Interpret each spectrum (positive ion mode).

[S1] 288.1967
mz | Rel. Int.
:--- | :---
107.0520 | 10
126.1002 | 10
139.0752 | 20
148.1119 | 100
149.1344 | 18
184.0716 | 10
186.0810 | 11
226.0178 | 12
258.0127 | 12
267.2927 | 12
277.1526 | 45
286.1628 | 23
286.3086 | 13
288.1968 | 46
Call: Tentative composition C18H26NO2+. It comes off at 7.3 min.

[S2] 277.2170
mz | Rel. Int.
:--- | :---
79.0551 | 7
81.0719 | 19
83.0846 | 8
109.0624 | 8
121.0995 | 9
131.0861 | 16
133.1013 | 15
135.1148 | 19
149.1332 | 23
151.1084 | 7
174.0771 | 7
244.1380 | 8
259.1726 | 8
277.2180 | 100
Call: The ion is C18H29O2+. It comes off at 7.4 min.

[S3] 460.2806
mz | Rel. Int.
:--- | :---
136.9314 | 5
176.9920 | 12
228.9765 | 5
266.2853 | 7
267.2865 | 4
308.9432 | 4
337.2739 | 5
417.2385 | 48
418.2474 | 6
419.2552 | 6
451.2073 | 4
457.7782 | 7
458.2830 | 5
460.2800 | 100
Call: A weak lead: LPE O-16:1, C21H44NO6P, [M+Na]+. It comes off at 7.4 min.
Peak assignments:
176.9920 C3H7NaO5P+
266.2853 C18H36N+
417.2385 C19H39NaO6P+
460.2800 C21H44NNaO6P+ precursor

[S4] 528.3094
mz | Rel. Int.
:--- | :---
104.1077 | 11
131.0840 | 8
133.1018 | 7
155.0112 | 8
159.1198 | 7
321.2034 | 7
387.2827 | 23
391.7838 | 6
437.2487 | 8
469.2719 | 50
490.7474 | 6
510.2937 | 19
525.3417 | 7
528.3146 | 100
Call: Small ions: 133.1018 C10H13+, 104.1077 C5H14NO+. No confident formula. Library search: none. It comes off at 7.1 min.

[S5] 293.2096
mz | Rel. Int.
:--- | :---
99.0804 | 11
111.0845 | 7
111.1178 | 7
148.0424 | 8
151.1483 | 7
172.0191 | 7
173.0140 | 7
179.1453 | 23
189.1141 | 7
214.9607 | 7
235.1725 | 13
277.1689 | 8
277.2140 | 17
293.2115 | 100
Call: Small ions: 151.1483 C11H19+, 99.0804 C6H11O+. No confident formula. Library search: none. It comes off at 7.4 min.

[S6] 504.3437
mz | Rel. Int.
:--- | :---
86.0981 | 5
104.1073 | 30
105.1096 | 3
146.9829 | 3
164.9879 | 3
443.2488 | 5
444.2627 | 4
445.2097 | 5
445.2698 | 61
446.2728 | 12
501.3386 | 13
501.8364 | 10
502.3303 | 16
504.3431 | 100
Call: A weak lead: LPC O-16:0, C24H52NO6P, [M+Na]+. A better scan would help confirm this. It comes off at 7.5 min.
Peak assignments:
104.1073 C5H14NO+
146.9829 C2H5NaO4P+
445.2698 C21H43NaO6P+
504.3431 C24H52NNaO6P+ precursor

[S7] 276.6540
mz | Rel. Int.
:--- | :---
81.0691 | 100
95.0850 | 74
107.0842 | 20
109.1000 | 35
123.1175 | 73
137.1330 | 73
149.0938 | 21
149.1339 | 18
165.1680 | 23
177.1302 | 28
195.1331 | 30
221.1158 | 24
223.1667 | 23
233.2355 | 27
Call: No confident formula. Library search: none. It comes off at 7.2 min.

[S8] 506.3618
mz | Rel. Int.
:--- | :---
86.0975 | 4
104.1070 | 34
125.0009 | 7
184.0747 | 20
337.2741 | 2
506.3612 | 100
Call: A weak lead: LPC O-18:2, C26H52NO6P, [M+H]+. A better scan would help confirm this. It comes off at 7.1 min.
Peak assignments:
86.0975 C5H12N+
104.1070 C5H14NO+
125.0009 C2H6O4P+
337.2741 C21H37O3+
506.3612 C26H53NO6P+ precursor

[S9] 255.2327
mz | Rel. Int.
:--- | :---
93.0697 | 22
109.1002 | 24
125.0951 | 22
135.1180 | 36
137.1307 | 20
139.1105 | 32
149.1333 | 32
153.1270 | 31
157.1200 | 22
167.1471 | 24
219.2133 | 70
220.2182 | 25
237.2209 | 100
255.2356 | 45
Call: The ion is C16H31O2+. It comes off at 7.3 min.

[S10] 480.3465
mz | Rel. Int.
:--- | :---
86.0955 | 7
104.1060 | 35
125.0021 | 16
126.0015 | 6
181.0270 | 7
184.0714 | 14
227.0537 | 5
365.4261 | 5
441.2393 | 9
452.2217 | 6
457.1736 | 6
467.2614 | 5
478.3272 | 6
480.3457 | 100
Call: The ion is C24H51NO6P+. It comes off at 7.1 min.

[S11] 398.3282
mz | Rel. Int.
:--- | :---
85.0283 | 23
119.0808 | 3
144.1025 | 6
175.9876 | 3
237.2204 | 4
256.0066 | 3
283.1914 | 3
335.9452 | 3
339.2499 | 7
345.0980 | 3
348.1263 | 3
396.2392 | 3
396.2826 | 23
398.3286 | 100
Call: The ion is C23H44NO4+. A better scan would help confirm this. It comes off at 7.1 min.

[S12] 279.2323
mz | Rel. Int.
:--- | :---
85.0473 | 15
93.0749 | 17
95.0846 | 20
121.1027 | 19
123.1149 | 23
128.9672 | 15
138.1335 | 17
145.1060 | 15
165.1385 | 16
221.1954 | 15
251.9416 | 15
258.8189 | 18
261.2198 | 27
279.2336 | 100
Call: Tentative composition C18H31O2+. Much of the strong signal is not assigned to this ion. It comes off at 7.1 min.

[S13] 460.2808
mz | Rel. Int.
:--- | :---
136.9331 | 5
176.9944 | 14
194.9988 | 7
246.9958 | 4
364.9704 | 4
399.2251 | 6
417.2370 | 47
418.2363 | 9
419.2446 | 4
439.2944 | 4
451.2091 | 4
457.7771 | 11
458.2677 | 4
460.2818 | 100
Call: A weak lead: LPE O-16:1, C21H44NO6P, [M+Na]+. It comes off at 7.4 min.

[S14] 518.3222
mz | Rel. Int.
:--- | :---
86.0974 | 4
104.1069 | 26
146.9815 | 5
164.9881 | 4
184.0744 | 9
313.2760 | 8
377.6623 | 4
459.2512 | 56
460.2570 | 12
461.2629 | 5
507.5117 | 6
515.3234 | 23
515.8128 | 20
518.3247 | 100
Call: The ion is C24H50NNaO7P+. It comes off at 7.3 min.

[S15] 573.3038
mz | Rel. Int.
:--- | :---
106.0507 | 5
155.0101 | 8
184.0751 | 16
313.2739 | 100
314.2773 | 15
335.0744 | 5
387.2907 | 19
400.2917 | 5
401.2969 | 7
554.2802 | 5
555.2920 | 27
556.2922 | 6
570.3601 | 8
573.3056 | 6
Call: Probably LPI 16:0, C25H49O12P, as [M+H]+. A better scan would help confirm this. It comes off at 7.1 min.
Peak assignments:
155.0101 C3H8O5P+
313.2739 C19H37O3+
335.0744 C9H20O11P+
555.2920 C25H48O11P+
573.3056 C25H50O12P+ precursor

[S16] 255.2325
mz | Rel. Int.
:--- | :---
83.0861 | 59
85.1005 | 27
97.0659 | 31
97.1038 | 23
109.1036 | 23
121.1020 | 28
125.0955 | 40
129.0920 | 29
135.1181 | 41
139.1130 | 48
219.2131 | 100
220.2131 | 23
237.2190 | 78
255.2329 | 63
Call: The ion is C16H31O2+. It comes off at 7.3 min.

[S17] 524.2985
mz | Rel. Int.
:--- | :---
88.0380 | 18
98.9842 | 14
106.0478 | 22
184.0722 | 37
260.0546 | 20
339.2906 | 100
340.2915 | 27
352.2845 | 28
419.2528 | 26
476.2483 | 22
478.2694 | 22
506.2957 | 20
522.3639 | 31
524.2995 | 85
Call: Probably LPS 18:1, C24H46NO9P, as [M+H]+. It comes off at 7.4 min.

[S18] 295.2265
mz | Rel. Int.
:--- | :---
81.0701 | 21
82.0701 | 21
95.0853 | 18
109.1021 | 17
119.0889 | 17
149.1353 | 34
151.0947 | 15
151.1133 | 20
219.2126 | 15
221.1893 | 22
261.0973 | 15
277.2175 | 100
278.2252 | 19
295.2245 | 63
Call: Small ions: 95.0853 C7H11+, 81.0701 C6H9+. No confident formula. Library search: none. It comes off at 7.3 min.

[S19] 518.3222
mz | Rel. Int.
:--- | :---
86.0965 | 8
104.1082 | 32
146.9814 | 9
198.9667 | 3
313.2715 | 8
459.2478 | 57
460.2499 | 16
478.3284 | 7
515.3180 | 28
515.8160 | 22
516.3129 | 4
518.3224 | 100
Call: The ion is C24H50NNaO7P+. A better scan would help confirm this. It comes off at 7.2 min.

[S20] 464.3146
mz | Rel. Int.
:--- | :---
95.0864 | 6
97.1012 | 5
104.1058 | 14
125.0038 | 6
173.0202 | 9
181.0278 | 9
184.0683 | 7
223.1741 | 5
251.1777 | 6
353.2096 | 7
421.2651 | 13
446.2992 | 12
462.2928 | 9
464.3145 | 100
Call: Small ions: 97.1012 C7H13+. No confident formula. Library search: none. It comes off at 7.0 min.

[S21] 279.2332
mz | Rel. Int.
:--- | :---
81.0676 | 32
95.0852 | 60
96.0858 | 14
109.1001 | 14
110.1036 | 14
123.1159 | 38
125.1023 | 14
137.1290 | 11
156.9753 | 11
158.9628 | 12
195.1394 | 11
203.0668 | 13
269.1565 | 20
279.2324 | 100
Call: Tentative composition C18H31O2+. It comes off at 7.1 min.

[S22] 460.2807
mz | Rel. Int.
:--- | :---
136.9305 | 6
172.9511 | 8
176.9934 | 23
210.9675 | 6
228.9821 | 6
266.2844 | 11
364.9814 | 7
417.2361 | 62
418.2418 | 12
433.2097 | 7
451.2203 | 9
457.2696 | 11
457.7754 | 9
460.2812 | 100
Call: Tentative composition C21H44NNaO6P+. It comes off at 7.4 min.

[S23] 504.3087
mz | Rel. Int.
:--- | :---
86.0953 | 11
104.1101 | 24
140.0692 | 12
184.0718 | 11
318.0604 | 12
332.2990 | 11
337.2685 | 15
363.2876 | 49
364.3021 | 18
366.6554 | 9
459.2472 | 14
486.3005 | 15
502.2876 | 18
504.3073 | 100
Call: The ion is C25H47NO7P+. A better scan would help confirm this. It comes off at 7.2 min.

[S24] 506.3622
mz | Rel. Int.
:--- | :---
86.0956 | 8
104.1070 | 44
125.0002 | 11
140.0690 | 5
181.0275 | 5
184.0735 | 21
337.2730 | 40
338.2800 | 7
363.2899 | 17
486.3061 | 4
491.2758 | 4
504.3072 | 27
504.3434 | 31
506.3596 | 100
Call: Probably LPC O-18:2, C26H52NO6P, as [M+H]+. It comes off at 7.2 min.
Peak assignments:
86.0956 C5H12N+
104.1070 C5H14NO+
125.0002 C2H6O4P+
184.0735 C5H15NO4P+
337.2730 C21H37O3+
363.2899 C23H39O3+
506.3596 C26H53NO6P+ precursor

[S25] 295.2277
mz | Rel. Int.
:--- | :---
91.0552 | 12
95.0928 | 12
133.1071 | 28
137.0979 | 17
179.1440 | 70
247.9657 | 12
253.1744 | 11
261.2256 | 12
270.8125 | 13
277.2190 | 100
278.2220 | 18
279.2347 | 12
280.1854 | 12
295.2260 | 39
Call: The ion is C18H31O3+. A better scan would help confirm this. It comes off at 7.5 min.

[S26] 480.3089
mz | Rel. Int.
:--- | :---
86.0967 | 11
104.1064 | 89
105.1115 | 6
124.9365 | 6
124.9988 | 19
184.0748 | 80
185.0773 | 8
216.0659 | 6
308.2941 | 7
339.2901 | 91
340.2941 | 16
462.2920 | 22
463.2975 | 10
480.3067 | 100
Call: The ion is C23H47NO7P+. Likely class: Glycerophospholipids. A better scan would help confirm this. It comes off at 7.4 min.
Peak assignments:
86.0967 C5H12N+
104.1064 C5H14NO+
308.2941 C20H38NO+
339.2901 C21H39O3+
480.3067 C23H47NO7P+ precursor

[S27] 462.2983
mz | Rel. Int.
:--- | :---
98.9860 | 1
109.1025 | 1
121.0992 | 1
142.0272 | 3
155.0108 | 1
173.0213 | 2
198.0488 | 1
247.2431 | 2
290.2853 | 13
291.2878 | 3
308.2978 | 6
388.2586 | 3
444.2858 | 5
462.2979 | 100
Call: Probably LPE O-18:3, C23H44NO6P, as [M+H]+. It comes off at 7.1 min.
Peak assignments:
142.0272 C2H9NO4P+
155.0108 C3H8O5P+
173.0213 C3H10O6P+
247.2431 C18H31+
290.2853 C20H36N+
462.2979 C23H45NO6P+ precursor

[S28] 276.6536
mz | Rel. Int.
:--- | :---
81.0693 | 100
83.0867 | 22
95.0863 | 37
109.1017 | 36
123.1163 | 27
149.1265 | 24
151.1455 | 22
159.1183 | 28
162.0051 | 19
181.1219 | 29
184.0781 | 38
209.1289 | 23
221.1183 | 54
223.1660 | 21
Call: No confident formula. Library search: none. It comes off at 7.2 min.

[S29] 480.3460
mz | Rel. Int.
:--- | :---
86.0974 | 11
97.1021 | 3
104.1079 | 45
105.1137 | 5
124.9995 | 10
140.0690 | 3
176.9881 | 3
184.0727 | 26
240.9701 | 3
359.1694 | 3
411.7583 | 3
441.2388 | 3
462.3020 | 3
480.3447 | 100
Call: A weak lead: LPC O-16:1, C24H50NO6P, [M+H]+. A better scan would help confirm this. It comes off at 7.1 min.
Peak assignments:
86.0974 C5H12N+
97.1021 C7H13+
104.1079 C5H14NO+
124.9995 C2H6O4P+
184.0727 C5H15NO4P+
480.3447 C24H51NO6P+ precursor

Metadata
Sample origin: Mus musculus
Instrument: Bruker impact HD (Q-TOF)
Sample metadata: time: embryonic day 17.5; material: maternal small intestine
Data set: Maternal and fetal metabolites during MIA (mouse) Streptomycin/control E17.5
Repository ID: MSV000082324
